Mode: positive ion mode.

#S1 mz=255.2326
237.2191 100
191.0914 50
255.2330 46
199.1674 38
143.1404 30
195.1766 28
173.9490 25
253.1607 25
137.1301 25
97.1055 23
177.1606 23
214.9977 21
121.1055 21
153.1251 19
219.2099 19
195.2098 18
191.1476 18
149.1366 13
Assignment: Ion formula C16H31O2+; adduct and structure open. Some main peaks are unassigned, so the spectrum may be mixed. Elutes at 5.8 min.

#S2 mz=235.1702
235.1678 100 precursor
179.1057 11 C11H15O2+ (loss of C4H8)
194.8987 2
212.9657 2
180.0139 1
Assignment: Likely formula C15H22O2 ([M+H]+, ion C15H23O2+). Estimated probability 0.82. Elutes at 5.8 min.

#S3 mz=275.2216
257.2102 100 C15H29O3+ (loss of H2O)
183.1729 78
258.2144 19
201.1849 14 C12H25O2+ (loss of C3H6O2)
95.0852 13 C7H11+
193.9738 6
184.1803 6
183.2075 5
259.2223 5
109.1031 4
81.0693 4 C6H9+
123.1145 4
83.0860 3
257.1751 3
193.1569 3
235.1706 3
228.0515 2
272.8865 2
Assignment: Tentatively the lipid MG 12:0 (C15H30O4, [M+H]+). A better scan would help confirm this. Estimated probability 0.51. Elutes at 5.8 min.

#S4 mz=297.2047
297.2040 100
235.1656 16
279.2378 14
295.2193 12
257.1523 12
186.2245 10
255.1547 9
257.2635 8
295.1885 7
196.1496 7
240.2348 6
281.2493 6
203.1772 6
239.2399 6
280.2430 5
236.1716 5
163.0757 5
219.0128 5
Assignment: Ion formula C15H30NaO4+; adduct and structure open. Another ion of the same compound would help confirm this. Elutes at 5.8 min.

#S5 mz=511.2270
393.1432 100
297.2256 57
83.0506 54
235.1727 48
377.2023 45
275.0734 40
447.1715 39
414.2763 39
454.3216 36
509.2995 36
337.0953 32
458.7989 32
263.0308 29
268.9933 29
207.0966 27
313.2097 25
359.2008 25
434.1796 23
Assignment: Tentative composition C29H36O6P+. A better scan would help confirm this. Elutes at 5.8 min.

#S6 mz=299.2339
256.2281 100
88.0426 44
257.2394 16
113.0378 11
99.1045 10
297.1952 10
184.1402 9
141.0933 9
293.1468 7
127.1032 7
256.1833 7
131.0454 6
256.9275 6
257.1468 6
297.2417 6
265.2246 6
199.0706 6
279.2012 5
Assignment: Mass differences fit HNCO to 256.2281. Elutes at 5.8 min.

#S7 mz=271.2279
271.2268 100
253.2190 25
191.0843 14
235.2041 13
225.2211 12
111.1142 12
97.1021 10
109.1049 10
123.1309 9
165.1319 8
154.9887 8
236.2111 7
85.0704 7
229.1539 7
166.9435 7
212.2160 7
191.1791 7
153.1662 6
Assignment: Tentative composition C16H31O3+. Elutes at 5.9 min.

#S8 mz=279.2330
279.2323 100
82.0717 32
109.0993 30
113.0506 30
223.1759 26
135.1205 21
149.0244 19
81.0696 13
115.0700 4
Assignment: Tentative composition C18H31O2+. A better scan would help confirm this. Elutes at 5.9 min.

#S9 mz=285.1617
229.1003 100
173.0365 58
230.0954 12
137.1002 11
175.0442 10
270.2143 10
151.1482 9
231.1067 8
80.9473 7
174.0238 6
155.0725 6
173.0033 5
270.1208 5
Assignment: Tentative composition C15H26O3P+. A better scan would help confirm this. Elutes at 5.9 min.

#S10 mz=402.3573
283.2619 100 C18H35O2+
402.3552 69 precursor
284.2663 26
361.1415 7
366.1667 7
366.9938 6
246.1367 5
324.1438 5
112.0358 5
301.0273 5
357.1987 5
385.2052 5
283.6926 5
281.3252 4
173.9290 4
299.1435 4
358.0629 4
339.2167 4
Assignment: Tentative composition C23H48NO4+. Estimated probability 0.57. Elutes at 5.9 min.

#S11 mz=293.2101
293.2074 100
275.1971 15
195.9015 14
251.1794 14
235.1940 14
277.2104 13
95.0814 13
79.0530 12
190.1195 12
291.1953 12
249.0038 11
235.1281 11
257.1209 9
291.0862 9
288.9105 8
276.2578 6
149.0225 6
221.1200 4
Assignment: Tentative composition C16H30NaO3+. Another ion of the same compound would help confirm this. Elutes at 5.9 min.

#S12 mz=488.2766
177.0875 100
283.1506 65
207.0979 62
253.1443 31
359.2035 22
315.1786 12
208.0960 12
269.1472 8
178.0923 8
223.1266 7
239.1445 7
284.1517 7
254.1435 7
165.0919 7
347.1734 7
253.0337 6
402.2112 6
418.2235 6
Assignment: Fragments with one fitting formula: 165.0919 C10H13O2+. Elutes at 5.9 min.

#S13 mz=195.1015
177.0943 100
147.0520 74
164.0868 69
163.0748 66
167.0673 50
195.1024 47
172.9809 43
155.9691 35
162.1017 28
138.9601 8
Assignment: Tentative composition C11H15O3+. Elutes at 6.0 min.

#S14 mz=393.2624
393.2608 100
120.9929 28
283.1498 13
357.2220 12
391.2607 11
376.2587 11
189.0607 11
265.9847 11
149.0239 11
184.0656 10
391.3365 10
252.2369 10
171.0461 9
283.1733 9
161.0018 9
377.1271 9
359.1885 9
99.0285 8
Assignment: Tentative composition C21H38NaO5+. Another ion of the same compound would help confirm this. Elutes at 6.0 min.

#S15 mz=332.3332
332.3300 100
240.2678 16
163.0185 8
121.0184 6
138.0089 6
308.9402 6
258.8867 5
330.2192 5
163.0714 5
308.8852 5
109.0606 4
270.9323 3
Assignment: [M]+ of C23H42N; a weak lead is Benzyl-dimethyl-tetradecylammonium, CCCCCCCCCCCCCC[N+](C)(C)Cc1ccccc1 or something close to it. Elutes at 6.0 min.

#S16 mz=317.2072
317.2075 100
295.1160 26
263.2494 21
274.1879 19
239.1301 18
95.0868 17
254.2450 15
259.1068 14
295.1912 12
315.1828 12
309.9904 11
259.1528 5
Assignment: Tentative composition C18H30NaO3+. Another ion of the same compound would help confirm this. Elutes at 6.0 min.

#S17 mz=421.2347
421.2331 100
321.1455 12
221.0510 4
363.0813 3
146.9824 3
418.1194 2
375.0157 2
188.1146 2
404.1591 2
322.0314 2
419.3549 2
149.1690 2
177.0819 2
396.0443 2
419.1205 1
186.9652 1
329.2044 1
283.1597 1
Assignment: [M+Na]+ of C18H39O7P; best candidate, uncertain: Tri(butoxyethyl)phosphate, CCCCOCCOP(=O)(OCCOCCCC)OCCOCCCC. Elutes at 6.0 min.

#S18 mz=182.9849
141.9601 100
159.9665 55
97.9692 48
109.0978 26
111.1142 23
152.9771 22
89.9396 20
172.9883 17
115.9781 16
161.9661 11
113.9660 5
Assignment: Probably not a sample metabolite as such: iron adduct ion, FeC5H7N2O2+. Estimated probability 0.70. Elutes at 6.1 min.

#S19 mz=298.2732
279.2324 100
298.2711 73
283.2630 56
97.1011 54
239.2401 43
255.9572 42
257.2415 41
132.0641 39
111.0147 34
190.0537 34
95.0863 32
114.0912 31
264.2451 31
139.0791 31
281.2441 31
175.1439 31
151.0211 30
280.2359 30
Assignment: Fragments with one fitting formula: 97.1011 C7H13+, 95.0863 C7H11+. Ranked ion formulas (unconfirmed): C18H36NO2+, score 0.25. Elutes at 6.1 min.

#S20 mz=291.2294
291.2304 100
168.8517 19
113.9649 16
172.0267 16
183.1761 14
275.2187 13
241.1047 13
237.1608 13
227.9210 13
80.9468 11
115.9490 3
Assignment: Tentative composition C17H32NaO2+. Another ion of the same compound would help confirm this. Elutes at 6.1 min.

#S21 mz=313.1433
91.0541 100 C7H7+
149.0252 42
205.0878 26
92.0581 19
221.1930 9
252.9035 8
240.2341 8
295.1555 7
206.0947 7
277.2095 7
207.0653 6 C11H11O4+
205.1118 6
187.0950 6 C9H15O4+
171.0209 5
258.1339 5
311.3196 5
180.1272 5
148.8917 5
Assignment: Likely Benzyl butyl phthalate, CCCCOC(=O)c1ccccc1C(=O)OCc1ccccc1 or a close isomer (C19H20O4, [M+H]+). Likely class: Benzene and substituted derivatives. Estimated probability 0.87. Elutes at 6.1 min.
Chance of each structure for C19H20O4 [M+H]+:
- Benzyl butyl phthalate, CCCCOC(=O)c1ccccc1C(=O)OCc1ccccc1 (0.87)
- none of these (0.13)

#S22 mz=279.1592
149.0231 100 C8H5O3+
205.0839 18
150.0269 13
279.1612 3 precursor
167.0327 3
167.1473 2
101.0959 2
125.1357 1
179.1815 1
223.0980 1
136.0800 1
257.0858 1
149.0623 1
121.0657 1
128.1061 1
Assignment: Likely formula C16H22O4 ([M+H]+, ion C16H23O4+). A better scan would help confirm this. Estimated probability 0.92. Elutes at 6.2 min.
Chance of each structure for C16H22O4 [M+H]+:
- Dibutyl phthalate, CCCCOC(=O)c1ccccc1C(=O)OCCCC (0.08)
- Diisobutyl phthalate, CC(C)COC(=O)c1ccccc1C(=O)OCC(C)C (0.03)
- none of these (0.89)

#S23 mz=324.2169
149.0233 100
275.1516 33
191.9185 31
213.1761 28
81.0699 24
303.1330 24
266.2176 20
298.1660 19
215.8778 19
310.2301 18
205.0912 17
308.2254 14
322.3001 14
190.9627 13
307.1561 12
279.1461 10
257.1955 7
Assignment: Tentative composition C18H30NO4+. Some main peaks are unassigned, so the spectrum may be mixed. Elutes at 6.2 min.

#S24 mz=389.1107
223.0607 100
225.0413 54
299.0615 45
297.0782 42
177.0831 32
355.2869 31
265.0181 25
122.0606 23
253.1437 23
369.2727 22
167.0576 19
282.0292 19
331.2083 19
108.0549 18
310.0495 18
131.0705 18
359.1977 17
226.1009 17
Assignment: Fragments with one fitting formula: 122.0606 C7H8NO+, 108.0549 C5H6N3+. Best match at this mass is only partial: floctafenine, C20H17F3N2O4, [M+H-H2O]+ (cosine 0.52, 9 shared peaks). Elutes at 6.2 min.

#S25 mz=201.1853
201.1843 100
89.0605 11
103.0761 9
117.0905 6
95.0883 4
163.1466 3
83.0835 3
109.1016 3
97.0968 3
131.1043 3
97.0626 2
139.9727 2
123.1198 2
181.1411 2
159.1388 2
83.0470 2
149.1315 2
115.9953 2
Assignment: Ion formula C12H25O2+; adduct and structure open. A better scan would help confirm this. Elutes at 6.2 min.

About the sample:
Organism or sample type: Homo sapiens
MS platform: maXis
Study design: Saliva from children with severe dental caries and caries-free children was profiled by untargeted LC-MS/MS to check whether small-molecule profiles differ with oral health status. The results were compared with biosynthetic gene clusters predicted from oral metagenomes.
Run details: extract: methanol-water (4:1); clinical group: severe dental caries; material: saliva; dentition stage: Mixed; method: C18 reverse phase, ESI positive, maXis
Data set: Children Saliva
Keywords: Saliva Childhood Caries Health
Accession: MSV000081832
